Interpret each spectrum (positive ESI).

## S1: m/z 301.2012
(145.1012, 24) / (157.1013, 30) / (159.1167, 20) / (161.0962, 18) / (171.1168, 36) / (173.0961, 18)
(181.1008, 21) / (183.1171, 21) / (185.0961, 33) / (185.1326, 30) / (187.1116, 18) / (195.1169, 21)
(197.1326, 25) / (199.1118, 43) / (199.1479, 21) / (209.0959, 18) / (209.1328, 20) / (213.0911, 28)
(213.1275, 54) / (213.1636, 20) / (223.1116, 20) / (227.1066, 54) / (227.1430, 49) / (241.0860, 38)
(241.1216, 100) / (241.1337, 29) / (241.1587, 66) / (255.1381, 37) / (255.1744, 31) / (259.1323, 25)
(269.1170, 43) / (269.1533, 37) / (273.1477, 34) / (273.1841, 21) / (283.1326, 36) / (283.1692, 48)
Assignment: Ion formula probably C16H29O5+. The call may need more than this one scan. Observed at 11.2 min.

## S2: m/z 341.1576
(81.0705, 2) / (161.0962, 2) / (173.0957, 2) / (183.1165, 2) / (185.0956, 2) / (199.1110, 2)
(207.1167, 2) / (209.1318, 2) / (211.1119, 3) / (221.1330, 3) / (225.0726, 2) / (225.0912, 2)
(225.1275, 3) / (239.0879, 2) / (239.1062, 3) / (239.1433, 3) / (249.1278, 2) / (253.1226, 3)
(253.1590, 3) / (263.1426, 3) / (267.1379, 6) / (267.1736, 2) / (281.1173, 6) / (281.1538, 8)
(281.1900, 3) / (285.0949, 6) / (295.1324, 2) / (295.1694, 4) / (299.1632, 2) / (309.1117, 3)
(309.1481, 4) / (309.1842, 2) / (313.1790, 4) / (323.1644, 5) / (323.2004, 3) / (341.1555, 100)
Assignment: Neutral losses: C4H8 to 285.0949. Small ions: 161.0962 C11H13O+, 81.0705 C6H9+. Candidate ion formulas, none certain: C21H25O2S+ (56% of fragment height). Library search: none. Observed at 11.3 min.

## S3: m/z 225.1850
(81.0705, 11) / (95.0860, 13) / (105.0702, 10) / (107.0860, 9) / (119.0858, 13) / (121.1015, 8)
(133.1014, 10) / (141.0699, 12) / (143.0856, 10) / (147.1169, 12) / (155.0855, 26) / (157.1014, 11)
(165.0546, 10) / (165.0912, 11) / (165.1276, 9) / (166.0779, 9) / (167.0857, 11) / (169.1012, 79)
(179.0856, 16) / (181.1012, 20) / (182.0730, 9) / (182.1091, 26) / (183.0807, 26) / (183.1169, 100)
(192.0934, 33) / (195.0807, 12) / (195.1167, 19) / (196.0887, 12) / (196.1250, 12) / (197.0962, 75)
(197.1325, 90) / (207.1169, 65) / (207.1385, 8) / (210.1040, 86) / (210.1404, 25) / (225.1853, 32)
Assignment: Ion formula probably C14H25O2+. Observed at 11.3 min.

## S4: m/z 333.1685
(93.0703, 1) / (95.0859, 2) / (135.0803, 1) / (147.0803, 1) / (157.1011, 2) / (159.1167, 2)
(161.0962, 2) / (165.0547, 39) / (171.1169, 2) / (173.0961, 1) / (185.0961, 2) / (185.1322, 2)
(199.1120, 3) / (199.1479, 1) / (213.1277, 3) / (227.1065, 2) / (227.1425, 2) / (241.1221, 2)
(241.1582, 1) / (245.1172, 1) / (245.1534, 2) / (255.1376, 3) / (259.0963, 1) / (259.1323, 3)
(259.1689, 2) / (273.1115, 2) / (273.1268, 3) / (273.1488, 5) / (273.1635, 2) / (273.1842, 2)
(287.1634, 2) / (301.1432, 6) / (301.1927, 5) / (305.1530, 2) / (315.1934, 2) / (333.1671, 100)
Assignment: Neutral losses: CH4O to 301.1432, C2H4O2 to 273.1488. Small ions: 171.1169 C13H15+. No formula scored well. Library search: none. Observed at 11.3 min.

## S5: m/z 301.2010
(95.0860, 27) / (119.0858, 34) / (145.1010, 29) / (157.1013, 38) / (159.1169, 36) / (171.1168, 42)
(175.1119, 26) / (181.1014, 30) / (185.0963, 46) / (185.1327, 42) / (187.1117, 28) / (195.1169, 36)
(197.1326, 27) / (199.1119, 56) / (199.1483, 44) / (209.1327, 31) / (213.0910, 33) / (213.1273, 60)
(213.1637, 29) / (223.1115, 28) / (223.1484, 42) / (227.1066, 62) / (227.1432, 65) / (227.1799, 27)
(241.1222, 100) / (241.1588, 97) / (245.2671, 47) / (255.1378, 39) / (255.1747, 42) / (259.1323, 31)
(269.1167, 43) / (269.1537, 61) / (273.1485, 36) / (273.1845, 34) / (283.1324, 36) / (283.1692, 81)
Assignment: Ion formula probably C16H29O5+. The call may need more than this one scan. Observed at 11.6 min.

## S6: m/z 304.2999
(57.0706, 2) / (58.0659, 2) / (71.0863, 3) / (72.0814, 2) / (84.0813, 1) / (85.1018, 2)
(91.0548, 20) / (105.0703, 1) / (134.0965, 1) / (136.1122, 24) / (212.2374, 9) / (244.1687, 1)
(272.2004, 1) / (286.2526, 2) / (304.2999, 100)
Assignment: Ion C21H38N+, likely [M]+ of C21H38N; structure open. Likely class: Benzene and substituted derivatives. Observed at 11.7 min.
Possible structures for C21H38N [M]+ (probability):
Benzododecinium, CCCCCCCCCCCC[N+](C)(C)Cc1ccccc1 (0.30)
benzyl-dodecan-2-yl-dimethylazanium, CCCCCCCCCCC(C)[N+](C)(C)Cc1ccccc1 (0.05)
not listed (0.65)
Fragment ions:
57.0706 C4H9+
58.0659 C3H8N+
71.0863 C5H11+
72.0814 C4H10N+
85.1018 C6H13+
91.0548 C7H7+
105.0703 C8H9+
136.1122 C9H14N+
212.2374 C14H30N+ (C7H8 lost)
304.2999 C21H38N+ precursor

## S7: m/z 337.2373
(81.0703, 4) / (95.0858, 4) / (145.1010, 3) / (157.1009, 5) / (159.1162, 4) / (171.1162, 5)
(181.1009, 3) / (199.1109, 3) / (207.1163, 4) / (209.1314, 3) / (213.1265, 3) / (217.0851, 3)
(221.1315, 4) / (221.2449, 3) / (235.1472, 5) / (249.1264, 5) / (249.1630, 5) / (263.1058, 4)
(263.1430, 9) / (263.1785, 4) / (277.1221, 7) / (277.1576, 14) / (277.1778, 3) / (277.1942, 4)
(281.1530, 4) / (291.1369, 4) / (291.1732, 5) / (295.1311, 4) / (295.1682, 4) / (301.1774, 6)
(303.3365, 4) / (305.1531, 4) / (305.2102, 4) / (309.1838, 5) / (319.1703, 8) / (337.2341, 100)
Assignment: Small ions: 95.0858 C7H11+, 81.0703 C6H9+. No formula scored well. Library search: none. Observed at 11.9 min.

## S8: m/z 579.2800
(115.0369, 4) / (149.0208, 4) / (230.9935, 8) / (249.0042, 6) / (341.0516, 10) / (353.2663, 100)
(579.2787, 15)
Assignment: Likely the lipid SQMG 16:0 (C25H48O11S, [M+Na]+). Observed at 12.0 min.
Fragment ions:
115.0369 C3H8NaO3+
341.0516 C9H18NaO10S+
353.2663 C19H38NaO4+
579.2787 C25H48NaO11S+ precursor

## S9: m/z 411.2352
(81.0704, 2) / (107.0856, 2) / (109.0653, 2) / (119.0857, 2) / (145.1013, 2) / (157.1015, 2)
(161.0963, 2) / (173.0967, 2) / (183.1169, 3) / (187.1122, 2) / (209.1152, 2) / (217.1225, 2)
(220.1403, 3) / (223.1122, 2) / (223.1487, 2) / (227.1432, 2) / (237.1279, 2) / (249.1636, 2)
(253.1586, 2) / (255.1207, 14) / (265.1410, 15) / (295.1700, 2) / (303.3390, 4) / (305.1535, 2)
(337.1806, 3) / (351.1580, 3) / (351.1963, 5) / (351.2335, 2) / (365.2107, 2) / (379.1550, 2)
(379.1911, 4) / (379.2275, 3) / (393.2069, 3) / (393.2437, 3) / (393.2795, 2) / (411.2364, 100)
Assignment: Small ions: 157.1015 C12H13+, 145.1013 C11H13+, 119.0857 C9H11+, 109.0653 C7H9O+, 107.0856 C8H11+, 81.0704 C6H9+. No formula scored well. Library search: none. Observed at 12.0 min.

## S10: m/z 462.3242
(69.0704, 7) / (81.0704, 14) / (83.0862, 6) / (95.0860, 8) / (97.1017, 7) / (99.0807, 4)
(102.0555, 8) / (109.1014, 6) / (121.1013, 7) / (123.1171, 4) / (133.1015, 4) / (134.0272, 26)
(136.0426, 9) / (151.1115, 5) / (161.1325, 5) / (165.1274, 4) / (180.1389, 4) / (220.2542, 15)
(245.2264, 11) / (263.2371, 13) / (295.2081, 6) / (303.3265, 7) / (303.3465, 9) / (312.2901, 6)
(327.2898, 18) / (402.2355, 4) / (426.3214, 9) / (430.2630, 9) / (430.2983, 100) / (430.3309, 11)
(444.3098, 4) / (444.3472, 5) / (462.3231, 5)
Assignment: Ion C24H48NO5S+, likely [M+H]+ of C24H47NO5S; structure open. Observed at 12.0 min.

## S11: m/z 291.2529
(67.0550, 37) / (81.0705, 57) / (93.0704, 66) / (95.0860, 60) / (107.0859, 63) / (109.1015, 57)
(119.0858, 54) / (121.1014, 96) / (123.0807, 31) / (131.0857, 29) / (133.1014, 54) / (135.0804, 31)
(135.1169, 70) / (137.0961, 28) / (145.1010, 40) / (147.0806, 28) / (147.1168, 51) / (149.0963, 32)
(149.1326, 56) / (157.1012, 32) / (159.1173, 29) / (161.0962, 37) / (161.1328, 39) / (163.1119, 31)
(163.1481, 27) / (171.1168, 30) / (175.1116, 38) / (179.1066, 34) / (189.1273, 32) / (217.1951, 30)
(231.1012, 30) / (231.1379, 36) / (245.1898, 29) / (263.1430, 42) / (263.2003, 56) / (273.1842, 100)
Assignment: Ion formula probably C16H35O4+. The call may need more than this one scan. Observed at 12.0 min.

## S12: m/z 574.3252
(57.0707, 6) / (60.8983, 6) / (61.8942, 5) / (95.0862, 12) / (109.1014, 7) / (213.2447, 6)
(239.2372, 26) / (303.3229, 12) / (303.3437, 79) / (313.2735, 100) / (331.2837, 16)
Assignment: Ion formula probably C25H52NO11S+. Observed at 12.1 min.

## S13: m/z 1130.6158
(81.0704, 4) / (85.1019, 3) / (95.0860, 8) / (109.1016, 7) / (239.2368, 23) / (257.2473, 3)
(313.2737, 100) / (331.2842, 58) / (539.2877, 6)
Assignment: Tentatively the lipid SQMG 16:0 (C25H48O11S, [2M+NH4]+). This ion alone may not settle the call. Observed at 12.1 min.
Fragment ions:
95.0860 C7H11+
109.1016 C8H13+
239.2368 C16H31O+
313.2737 C19H37O3+
331.2842 C19H39O4+

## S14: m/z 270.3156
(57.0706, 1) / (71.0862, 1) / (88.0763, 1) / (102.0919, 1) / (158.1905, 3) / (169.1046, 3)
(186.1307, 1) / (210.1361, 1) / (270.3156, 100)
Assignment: The ion is C18H40N+. Observed at 12.3 min.

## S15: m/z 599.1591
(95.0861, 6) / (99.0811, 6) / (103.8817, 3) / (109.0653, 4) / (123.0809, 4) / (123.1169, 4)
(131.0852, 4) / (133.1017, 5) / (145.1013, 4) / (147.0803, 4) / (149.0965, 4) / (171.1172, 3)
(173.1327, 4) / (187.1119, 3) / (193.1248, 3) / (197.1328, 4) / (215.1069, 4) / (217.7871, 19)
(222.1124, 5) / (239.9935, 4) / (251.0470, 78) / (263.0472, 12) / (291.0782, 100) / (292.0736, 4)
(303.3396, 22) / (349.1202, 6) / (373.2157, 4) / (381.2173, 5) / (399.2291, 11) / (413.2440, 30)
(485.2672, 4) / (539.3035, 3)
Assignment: Ion C30H33O9P2+, likely [M+H]+ of C30H32O9P2; structure open. Likely class: Organic phosphoric acids and derivatives. A better scan would help confirm this. Observed at 12.3 min.
Possible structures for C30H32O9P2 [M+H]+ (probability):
CC(COP(=O)(Oc1ccccc1)Oc1ccccc1)OC(C)COP(=O)(Oc1ccccc1)Oc1ccccc1 (0.10)
O=P(OCCCOCCCOP(=O)(Oc1ccccc1)Oc1ccccc1)(Oc1ccccc1)Oc1ccccc1 (in silico) (0.06)
CC(COCC(C)OP(=O)(Oc1ccccc1)Oc1ccccc1)OP(=O)(Oc1ccccc1)Oc1ccccc1 (in silico) (0.04)
not listed (0.80)
Fragment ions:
95.0861 C7H11+
99.0811 C6H11O+
123.1169 C9H15+
133.1017 C10H13+
149.0965 C10H13O+
173.1327 C13H17+
251.0470 C12H12O4P+
263.0472 C13H12O4P+
291.0782 C15H16O4P+
349.1202 C18H22O5P+

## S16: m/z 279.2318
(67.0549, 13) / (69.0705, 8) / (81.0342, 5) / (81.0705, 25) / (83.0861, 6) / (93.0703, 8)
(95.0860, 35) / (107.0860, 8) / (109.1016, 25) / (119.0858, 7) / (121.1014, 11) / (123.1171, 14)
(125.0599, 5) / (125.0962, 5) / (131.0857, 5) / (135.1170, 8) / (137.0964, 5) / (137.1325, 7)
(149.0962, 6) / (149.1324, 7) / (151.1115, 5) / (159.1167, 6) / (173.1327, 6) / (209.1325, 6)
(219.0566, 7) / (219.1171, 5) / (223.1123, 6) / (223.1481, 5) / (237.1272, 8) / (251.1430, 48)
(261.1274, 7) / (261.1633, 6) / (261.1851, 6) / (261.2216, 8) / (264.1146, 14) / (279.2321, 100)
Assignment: The ion is C18H31O2+. Observed at 12.5 min.
Fragment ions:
67.0549 C5H7+
69.0705 C5H9+
81.0342 C5H5O+
81.0705 C6H9+
83.0861 C6H11+
93.0703 C7H9+
95.0860 C7H11+
107.0860 C8H11+
109.1016 C8H13+
119.0858 C9H11+
121.1014 C9H13+
123.1171 C9H15+
125.0599 C7H9O2+
125.0962 C8H13O+
131.0857 C10H11+
135.1170 C10H15+
137.0964 C9H13O+
137.1325 C10H17+
149.0962 C10H13O+
149.1324 C11H17+
151.1115 C10H15O+
261.2216 C18H29O+ (H2O lost)
279.2321 C18H31O2+ precursor

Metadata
Listed for the study as a whole: Synechococcus, environmental samples
Acquired on: Orbitrap QExactive HF
Preparation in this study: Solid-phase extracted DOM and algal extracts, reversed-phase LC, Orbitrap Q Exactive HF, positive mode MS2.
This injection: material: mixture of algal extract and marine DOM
Project: DOM Interlab-LCMS 2021 - lab15
Keywords: DOM, Interlab Study
Repository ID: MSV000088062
